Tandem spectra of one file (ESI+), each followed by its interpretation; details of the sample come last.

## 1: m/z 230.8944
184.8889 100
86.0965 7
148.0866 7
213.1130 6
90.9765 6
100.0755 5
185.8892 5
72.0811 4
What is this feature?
Mass differences fit CH2O2 to 184.8889. Retention time: 8.8 min.

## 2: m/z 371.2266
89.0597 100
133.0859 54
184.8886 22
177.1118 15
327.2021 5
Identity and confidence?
[M+H]+ of C16H34O9, probably Octaethylene glycol, OCCOCCOCCOCCOCCOCCOCCOCCO. Class: Organooxygen compounds. Confidence 0.89. Retention time: 8.6 min.
Peak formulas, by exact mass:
  89.0597 C4H9O2+
  133.0859 C6H13O3+
  177.1118 C8H17O4+ loss of C8H18O5
  327.2021 C14H31O8+ loss of C2H4O
Ranked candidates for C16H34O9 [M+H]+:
  0.89 Octaethylene glycol, OCCOCCOCCOCCOCCOCCOCCOCCO
  0.11 not listed

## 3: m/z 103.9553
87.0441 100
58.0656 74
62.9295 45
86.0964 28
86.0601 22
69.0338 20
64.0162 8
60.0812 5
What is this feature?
No confident match or formula. Retention time: 9.0 min.

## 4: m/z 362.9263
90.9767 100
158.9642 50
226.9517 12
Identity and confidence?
Probably not a sample metabolite as such: salt cluster ion, C5H5O10Na6+. Confidence 0.94. Retention time: 9.1 min.

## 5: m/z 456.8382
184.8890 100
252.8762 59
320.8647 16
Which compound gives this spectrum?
Reads as inorganic or metal-containing ion. Confidence 0.80. Retention time: 8.8 min.

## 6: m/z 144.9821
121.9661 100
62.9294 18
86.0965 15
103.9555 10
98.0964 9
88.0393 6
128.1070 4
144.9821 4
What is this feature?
Reads as inorganic or metal-containing ion. Confidence 0.80. Retention time: 8.7 min.

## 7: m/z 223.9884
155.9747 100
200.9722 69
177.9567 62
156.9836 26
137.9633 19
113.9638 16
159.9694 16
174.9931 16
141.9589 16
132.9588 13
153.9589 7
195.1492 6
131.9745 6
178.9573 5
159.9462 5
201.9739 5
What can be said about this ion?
Reads as inorganic or metal-containing ion. Confidence 0.80. Retention time: 8.8 min.

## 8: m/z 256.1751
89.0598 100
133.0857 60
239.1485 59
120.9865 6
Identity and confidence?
Likely pentaethylene glycol, OCCOCCOCCOCCOCCO or a close isomer (C10H22O6, [M+NH4]+). Class: Organooxygen compounds. Confidence 0.74. Retention time: 9.0 min.
Peak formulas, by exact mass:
  89.0598 C4H9O2+ loss of C6H17NO4
  133.0857 C6H13O3+ loss of C4H13NO3
  239.1485 C10H23O6+ loss of NH3
Ranked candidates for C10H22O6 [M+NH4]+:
  0.45 pentaethylene glycol, OCCOCCOCCOCCOCCO
  0.55 not listed

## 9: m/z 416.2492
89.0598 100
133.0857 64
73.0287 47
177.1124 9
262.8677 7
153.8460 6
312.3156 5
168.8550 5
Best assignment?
Likely formula C17H34O10 ([M+NH4]+, ion C17H38NO10+). Class: Carboxylic acids and derivatives. Confidence 0.90. Retention time: 8.8 min.
Peak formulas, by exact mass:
  73.0287 C3H5O2+
  89.0598 C4H9O2+
  133.0857 C6H13O3+
  177.1124 C8H17O4+
Ranked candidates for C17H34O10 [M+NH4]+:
  0.21 O=COCCOCCOCCOCCOCCOCCOCCOCCO (in silico)
  0.79 not listed

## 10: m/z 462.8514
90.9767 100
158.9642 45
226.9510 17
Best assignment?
Probably not a sample metabolite as such: salt cluster ion, C4H8O10Cl2Na6K+. Confidence 0.87. Retention time: 8.9 min.

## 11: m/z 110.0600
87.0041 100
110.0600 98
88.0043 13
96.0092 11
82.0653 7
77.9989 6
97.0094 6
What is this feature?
Ion formula C6H8NO+; adduct and structure open. A better scan would help confirm this. Retention time: 9.1 min.

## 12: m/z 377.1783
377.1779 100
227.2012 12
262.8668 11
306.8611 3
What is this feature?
Tentative composition C15H30NaO9+. This ion alone may not settle the call. Retention time: 8.9 min.

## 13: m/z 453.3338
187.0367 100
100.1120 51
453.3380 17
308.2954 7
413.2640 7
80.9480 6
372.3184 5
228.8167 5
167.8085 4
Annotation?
Tentative composition C30H45O3+. May be an in-source fragment. Much of the strong signal is not assigned to this ion. Retention time: 8.8 min.

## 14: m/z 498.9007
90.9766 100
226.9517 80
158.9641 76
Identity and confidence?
Probably not a sample metabolite as such: salt cluster ion, C7H3O10F6Na6+. Confidence 0.96. Retention time: 8.8 min.

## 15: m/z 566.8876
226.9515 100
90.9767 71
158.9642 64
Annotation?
Reads as inorganic or metal-containing ion. Confidence 0.80. Retention time: 8.7 min.

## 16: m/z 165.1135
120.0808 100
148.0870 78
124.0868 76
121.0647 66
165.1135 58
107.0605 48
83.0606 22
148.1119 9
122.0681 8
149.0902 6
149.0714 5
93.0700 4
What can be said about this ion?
Ion formula C8H13N4+; adduct and structure open. Confidence 1.00. Retention time: 9.0 min.
Peak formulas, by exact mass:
  83.0606 C4H7N2+ loss of C4H6N2
  107.0605 C6H7N2+ loss of C2H6N2
  124.0868 C6H10N3+ loss of C2H3N
  148.0870 C8H10N3+ loss of NH3
  165.1135 precursor

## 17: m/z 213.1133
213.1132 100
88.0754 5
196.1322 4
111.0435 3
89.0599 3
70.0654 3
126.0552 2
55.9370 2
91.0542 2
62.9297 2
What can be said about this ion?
Tentative composition C12H13N4+. This ion alone may not settle the call. Retention time: 8.7 min.

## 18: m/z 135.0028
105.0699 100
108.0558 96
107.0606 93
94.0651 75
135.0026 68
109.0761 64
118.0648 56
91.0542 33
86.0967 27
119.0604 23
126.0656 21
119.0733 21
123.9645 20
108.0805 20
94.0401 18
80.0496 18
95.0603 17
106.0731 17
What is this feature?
Reads as inorganic or metal-containing ion. A better scan would help confirm this. Confidence 0.78. Retention time: 8.7 min.

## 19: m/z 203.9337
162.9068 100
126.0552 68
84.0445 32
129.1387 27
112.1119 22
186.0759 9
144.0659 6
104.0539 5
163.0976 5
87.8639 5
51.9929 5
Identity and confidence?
No annotation. Retention time: 8.9 min.

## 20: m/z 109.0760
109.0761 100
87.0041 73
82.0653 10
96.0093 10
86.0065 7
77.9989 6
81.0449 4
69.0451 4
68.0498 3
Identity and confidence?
Likely formula C6H8N2 ([M+H]+, ion C6H9N2+). Retention time: 8.8 min.

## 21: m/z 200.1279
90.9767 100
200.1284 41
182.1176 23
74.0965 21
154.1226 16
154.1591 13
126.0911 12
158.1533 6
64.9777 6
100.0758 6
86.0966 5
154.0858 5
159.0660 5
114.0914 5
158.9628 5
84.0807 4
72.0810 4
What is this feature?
Tentative composition C10H18NO3+. Retention time: 8.6 min.

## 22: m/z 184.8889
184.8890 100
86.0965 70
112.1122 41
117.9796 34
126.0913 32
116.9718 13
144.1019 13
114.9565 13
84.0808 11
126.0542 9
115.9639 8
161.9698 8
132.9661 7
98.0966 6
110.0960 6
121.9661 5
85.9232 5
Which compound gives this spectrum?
Reads as inorganic or metal-containing ion. A better scan would help confirm this. Confidence 0.78. Retention time: 9.0 min.

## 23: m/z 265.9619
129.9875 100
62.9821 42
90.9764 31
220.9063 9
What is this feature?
Reads as inorganic or metal-containing ion. Confidence 0.80. Retention time: 8.7 min.

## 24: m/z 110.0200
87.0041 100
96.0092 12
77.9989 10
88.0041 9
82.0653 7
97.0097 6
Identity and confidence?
Probably not a sample metabolite as such: magnesium adduct ion, MgC2H4N3O+. A better scan would help confirm this. Confidence 0.89. Retention time: 9.0 min.

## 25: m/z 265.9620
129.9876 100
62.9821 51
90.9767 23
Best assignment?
Reads as inorganic or metal-containing ion. Confidence 0.80. Retention time: 9.2 min.

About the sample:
MS platform: Q Exactive
Study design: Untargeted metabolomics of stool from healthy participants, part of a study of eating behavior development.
Run type: blank
Method: C18 RP-UHPLC, Q Exactive, positive mode
Title: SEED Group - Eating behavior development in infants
